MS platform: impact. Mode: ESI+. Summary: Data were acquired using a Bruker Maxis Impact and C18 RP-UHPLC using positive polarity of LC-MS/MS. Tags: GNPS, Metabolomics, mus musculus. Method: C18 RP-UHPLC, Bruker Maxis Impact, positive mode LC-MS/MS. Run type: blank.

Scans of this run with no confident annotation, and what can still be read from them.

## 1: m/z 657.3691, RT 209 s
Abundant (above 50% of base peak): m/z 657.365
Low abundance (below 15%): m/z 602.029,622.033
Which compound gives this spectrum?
The ion is C28H58NaO15+. This ion alone may not settle the call.

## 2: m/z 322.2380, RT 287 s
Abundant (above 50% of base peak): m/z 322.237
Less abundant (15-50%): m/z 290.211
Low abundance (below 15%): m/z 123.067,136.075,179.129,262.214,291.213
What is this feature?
Tentatively methyl 12-(5-hydroxy-6-methyl-2-pyridinyl)dodecanoate, COC(=O)CCCCCCCCCCCc1ccc(O)c(C)n1 or a related isomer (C19H31NO3, [M+H]+). (p = 0.51).
Possible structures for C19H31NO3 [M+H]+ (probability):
methyl 12-(5-hydroxy-6-methyl-2-pyridinyl)dodecanoate, COC(=O)CCCCCCCCCCCc1ccc(O)c(C)n1 27%
something else 73%
Peak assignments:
m/z 136.075 C8H10NO+
m/z 290.211 C18H28NO2+ loss of CH4O
m/z 322.237 C19H32NO3+ precursor

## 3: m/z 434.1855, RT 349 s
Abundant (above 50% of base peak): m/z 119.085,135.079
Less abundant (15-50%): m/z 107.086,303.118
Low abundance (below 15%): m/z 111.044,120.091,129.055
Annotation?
No confident formula. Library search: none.

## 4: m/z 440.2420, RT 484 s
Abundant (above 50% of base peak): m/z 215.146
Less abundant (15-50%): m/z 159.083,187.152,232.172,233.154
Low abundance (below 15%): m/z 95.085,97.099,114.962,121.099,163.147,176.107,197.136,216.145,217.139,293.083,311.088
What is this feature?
Ranked ion formulas (unconfirmed): C18H38N3O7S+ 0.11. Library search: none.

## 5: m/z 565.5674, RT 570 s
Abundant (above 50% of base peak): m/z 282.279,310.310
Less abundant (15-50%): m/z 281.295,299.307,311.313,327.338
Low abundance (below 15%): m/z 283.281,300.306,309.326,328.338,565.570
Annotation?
Likely N-[2-(hexadecanoylamino)ethyl]octadecanamide, CCCCCCCCCCCCCCCCCC(=O)NCCNC(=O)CCCCCCCCCCCCCCC or a close isomer (C36H72N2O2, [M+H]+). (p = 0.73).
Possible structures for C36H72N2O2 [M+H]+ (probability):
N-[2-(hexadecanoylamino)ethyl]octadecanamide, CCCCCCCCCCCCCCCCCC(=O)NCCNC(=O)CCCCCCCCCCCCCCC 73%
something else 27%
Peak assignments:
m/z 281.295 C18H37N2+
m/z 282.279 C18H36NO+
m/z 299.307 C18H39N2O+
m/z 309.326 C20H41N2+
m/z 310.310 C20H40NO+
m/z 327.338 C20H43N2O+
m/z 565.570 C36H73N2O2+ precursor

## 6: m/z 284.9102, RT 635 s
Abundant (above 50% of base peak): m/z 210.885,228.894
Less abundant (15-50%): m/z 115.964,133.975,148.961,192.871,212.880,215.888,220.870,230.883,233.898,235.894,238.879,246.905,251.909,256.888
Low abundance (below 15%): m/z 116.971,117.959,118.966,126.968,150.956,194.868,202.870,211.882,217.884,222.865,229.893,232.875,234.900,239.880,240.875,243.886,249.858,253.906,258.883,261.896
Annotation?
Likely inorganic or metal-containing ion. (p = 0.80)

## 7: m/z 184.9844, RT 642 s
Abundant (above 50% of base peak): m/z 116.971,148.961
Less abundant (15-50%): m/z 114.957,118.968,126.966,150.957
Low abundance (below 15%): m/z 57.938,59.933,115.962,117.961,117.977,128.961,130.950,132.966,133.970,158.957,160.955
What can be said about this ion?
Likely inorganic or metal-containing ion. (p = 0.80)

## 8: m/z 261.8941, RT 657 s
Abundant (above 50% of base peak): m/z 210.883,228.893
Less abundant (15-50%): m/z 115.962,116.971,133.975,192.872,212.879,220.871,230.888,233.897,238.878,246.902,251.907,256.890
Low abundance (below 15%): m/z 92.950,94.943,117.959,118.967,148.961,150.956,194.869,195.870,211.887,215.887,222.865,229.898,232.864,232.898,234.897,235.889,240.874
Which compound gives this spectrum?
Likely inorganic or metal-containing ion. (p = 0.80)
